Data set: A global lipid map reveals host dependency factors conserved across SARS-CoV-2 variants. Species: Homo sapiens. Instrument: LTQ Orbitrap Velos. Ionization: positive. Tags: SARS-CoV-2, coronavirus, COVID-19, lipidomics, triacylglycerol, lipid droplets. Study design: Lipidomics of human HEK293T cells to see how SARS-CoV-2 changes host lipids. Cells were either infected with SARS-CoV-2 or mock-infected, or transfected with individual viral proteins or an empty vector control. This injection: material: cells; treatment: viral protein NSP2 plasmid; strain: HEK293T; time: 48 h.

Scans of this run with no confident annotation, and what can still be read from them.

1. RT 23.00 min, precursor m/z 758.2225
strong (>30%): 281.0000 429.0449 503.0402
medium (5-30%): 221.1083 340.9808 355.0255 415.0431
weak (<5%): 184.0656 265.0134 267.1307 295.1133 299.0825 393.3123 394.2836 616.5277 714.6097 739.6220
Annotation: Likely siloxane background ion. This scan alone may not settle the call.

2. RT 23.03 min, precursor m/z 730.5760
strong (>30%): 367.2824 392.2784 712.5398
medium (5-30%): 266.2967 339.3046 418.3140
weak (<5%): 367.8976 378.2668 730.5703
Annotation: Tentative composition C41H81NO7P+. This scan alone may not settle the call.

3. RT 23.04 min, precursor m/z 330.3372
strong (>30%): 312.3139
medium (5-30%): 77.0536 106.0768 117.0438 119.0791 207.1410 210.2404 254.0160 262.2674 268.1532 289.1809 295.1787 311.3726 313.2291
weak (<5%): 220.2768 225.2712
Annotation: Tentative composition C20H44NO2+. Some main peaks are unassigned, so the spectrum may be mixed.
